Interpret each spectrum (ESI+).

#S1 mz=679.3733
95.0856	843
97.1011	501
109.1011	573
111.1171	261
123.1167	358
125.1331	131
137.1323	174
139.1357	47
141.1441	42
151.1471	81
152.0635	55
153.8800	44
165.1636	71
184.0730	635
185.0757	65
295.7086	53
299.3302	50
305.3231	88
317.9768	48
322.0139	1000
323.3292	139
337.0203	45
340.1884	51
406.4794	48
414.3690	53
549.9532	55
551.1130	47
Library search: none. Formula: undetermined. Small ions: 165.1636 C12H21+, 137.1323 C10H17+, 125.1331 C9H17+, 123.1167 C9H15+, 111.1171 C8H15+, 109.1011 C8H13+, 97.1011 C7H13+, 95.0856 C7H11+. It comes off at 3379 s.

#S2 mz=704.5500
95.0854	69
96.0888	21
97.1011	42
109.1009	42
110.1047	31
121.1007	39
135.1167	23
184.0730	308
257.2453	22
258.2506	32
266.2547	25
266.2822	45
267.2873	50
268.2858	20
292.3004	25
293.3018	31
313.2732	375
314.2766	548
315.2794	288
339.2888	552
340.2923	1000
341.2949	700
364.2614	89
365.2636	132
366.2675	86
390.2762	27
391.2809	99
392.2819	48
Ion formula probably C39H77NO7P+. What was isolated is the M+2 isotope of that ion. (p = 0.74). It comes off at 3493 s.

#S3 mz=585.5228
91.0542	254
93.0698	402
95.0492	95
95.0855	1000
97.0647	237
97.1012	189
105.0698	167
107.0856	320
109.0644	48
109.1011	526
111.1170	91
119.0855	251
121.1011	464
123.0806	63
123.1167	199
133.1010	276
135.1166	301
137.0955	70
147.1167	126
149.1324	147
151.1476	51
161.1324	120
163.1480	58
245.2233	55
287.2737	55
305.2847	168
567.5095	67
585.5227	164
Ion formula probably C39H69O3+. It comes off at 3416 s.
Peak assignments: 91.0542 C7H7+; 93.0698 C7H9+; 95.0492 C6H7O+; 95.0855 C7H11+; 97.0647 C6H9O+; 97.1012 C7H13+; 105.0698 C8H9+; 107.0856 C8H11+; 109.0644 C7H9O+; 109.1011 C8H13+; 111.1170 C8H15+; 119.0855 C9H11+; 121.1011 C9H13+; 123.0806 C8H11O+; 123.1167 C9H15+; 133.1010 C10H13+; 135.1166 C10H15+; 137.0955 C9H13O+; 147.1167 C11H15+; 149.1324 C11H17+; 151.1476 C11H19+; 161.1324 C12H17+; 163.1480 C12H19+; 287.2737 C21H35+; 305.2847 C21H37O+; 585.5227 C39H69O3+ (precursor)

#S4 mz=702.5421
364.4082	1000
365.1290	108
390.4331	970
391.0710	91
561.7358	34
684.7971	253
A weak lead: PE 34:0, C39H78NO8P, [M+H-H2O]+. It comes off at 3488 s.

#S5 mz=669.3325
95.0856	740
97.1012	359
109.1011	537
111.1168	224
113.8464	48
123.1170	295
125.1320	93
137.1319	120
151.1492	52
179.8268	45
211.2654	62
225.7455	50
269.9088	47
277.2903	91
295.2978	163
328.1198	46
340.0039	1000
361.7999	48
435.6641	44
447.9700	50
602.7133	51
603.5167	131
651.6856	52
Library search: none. Formula: undetermined. Small ions: 137.1319 C10H17+, 125.1320 C9H17+, 123.1170 C9H15+, 111.1168 C8H15+, 109.1011 C8H13+, 97.1012 C7H13+, 95.0856 C7H11+. It comes off at 3428 s.

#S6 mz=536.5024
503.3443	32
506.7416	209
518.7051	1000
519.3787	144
The ion is C34H66NO3+. This scan alone may not settle the call. Much of the strong signal is not assigned to this ion. It comes off at 3312 s.

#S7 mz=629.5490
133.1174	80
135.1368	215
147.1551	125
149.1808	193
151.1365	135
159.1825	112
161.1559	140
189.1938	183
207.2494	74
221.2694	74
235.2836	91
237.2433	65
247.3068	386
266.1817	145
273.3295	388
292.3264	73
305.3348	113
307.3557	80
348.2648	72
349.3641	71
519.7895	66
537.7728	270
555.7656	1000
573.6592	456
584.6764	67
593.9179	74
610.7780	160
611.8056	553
The ion is C41H73O4+. This scan alone may not settle the call. It comes off at 3461 s.

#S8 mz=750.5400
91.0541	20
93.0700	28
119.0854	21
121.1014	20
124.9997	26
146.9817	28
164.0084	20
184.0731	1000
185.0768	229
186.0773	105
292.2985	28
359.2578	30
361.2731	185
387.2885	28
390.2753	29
Ion formula probably C43H77NO7P+. Class: Glycerophospholipids. (p = 0.82). It comes off at 3447 s.
Peak assignments: 184.0731 C5H15NO4P+; 361.2731 C23H37O3+

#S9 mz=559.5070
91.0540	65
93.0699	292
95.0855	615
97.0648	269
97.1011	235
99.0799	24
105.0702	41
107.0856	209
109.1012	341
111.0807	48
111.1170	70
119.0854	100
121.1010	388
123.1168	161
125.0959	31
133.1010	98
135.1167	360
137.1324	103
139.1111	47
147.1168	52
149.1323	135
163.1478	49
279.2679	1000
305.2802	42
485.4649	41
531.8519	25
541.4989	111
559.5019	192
Ion formula probably C37H67O3+. It comes off at 3395 s.
Peak assignments: 91.0540 C7H7+; 93.0699 C7H9+; 95.0855 C7H11+; 97.0648 C6H9O+; 97.1011 C7H13+; 105.0702 C8H9+; 107.0856 C8H11+; 109.1012 C8H13+; 111.0807 C7H11O+; 111.1170 C8H15+; 119.0854 C9H11+; 121.1010 C9H13+; 123.1168 C9H15+; 133.1010 C10H13+; 135.1167 C10H15+; 137.1324 C10H17+; 139.1111 C9H15O+; 147.1168 C11H15+; 149.1323 C11H17+; 163.1478 C12H19+; 279.2679 C19H35O+; 541.4989 C37H65O2+ loss of H2O; 559.5019 C37H67O3+ (precursor)

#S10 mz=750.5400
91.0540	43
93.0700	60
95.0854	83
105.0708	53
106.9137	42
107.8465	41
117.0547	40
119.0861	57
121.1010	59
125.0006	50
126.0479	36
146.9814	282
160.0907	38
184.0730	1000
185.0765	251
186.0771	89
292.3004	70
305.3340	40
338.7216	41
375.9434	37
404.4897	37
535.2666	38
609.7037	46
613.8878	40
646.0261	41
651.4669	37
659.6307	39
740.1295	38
Ion formula probably C43H77NO7P+. Class: Glycerophospholipids. (p = 0.82). It comes off at 3384 s.
Peak assignments: 91.0540 C7H7+; 93.0700 C7H9+; 95.0854 C7H11+; 105.0708 C8H9+; 119.0861 C9H11+; 121.1010 C9H13+; 125.0006 C2H6O4P+; 184.0730 C5H15NO4P+; 292.3004 C20H38N+

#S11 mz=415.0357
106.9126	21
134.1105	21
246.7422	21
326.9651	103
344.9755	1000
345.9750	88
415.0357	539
Reads as inorganic or metal-containing ion. (p = 0.80). It comes off at 3370 s.

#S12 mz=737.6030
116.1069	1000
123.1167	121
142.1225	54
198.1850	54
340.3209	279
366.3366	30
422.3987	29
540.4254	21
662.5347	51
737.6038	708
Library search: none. Candidate ion formulas, none certain: C43H81N2O7+ (100% of fragment height). Under C43H81N2O7+: peaks explained: 662.5347 C40H72NO6+, 340.3209 C21H42NO2+, 198.1850 C12H24NO+, 142.1225 C8H16NO+, 123.1167 C9H15+, 116.1069 C6H14NO+. It comes off at 3488 s.

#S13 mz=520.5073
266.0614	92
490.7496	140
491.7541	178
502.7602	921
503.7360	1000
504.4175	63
The ion is C34H66NO2+. This scan alone may not settle the call. Much of the strong signal is not assigned to this ion. It comes off at 3395 s.

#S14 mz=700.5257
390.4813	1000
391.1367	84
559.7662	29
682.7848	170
Ion formula probably C39H75NO7P+. It comes off at 3384 s.

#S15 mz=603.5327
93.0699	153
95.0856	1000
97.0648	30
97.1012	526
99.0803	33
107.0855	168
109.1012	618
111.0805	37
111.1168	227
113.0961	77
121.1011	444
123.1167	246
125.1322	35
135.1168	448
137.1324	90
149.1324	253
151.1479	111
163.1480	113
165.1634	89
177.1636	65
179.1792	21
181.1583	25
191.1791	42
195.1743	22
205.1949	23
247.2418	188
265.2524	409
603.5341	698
C39H71O4+; most likely C39H72O5 as [M+H-H2O]+. No structure assigned. Class: Glycerolipids. (p = 0.87). It comes off at 3415 s.
Peak assignments: 93.0699 C7H9+; 95.0856 C7H11+; 97.1012 C7H13+; 107.0855 C8H11+; 109.1012 C8H13+; 111.1168 C8H15+; 113.0961 C7H13O+; 121.1011 C9H13+; 123.1167 C9H15+; 135.1168 C10H15+; 137.1324 C10H17+; 149.1324 C11H17+; 151.1479 C11H19+; 163.1480 C12H19+; 165.1634 C12H21+; 177.1636 C13H21+; 191.1791 C14H23+; 247.2418 C18H31+; 265.2524 C18H33O+; 603.5341 C39H71O4+ (precursor)

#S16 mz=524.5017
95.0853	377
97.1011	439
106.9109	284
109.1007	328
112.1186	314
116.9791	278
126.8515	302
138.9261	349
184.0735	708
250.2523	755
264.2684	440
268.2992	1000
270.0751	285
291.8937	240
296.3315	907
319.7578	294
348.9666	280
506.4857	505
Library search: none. Candidate ion formulas, none certain: C33H66NO3+ (45% of fragment height). Small ions: 109.1007 C8H13+, 97.1011 C7H13+, 95.0853 C7H11+. It comes off at 3309 s.

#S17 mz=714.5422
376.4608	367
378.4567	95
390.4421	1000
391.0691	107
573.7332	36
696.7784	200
The ion is C40H77NO7P+. This scan alone may not settle the call. Much of the strong signal is not assigned to this ion. It comes off at 3446 s.

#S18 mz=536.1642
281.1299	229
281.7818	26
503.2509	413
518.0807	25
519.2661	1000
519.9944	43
Reads as siloxane background ion. This scan alone may not settle the call. (p = 0.93). It comes off at 3373 s.

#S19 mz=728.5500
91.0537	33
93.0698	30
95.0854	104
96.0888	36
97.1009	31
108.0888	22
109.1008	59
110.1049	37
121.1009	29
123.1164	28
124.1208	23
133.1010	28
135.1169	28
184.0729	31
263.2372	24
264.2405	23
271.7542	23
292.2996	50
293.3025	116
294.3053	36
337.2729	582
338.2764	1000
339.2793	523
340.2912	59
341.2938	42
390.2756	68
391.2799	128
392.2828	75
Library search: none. Formula: undetermined. Small ions: 109.1008 C8H13+, 95.0854 C7H11+. It comes off at 3412 s.

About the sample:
Sample origin: Homo sapiens
MS platform: LTQ Orbitrap Velos
Preparation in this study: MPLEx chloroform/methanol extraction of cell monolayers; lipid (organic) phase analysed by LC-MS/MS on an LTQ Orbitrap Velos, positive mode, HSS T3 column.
Sample metadata: treatment: icMERS-CoV infection; material: primary human airway epithelial cells; method: lipidomics LC-MS/MS positive mode, HSS T3 column, LTQ Orbitrap Velos; time: 48 h
Project: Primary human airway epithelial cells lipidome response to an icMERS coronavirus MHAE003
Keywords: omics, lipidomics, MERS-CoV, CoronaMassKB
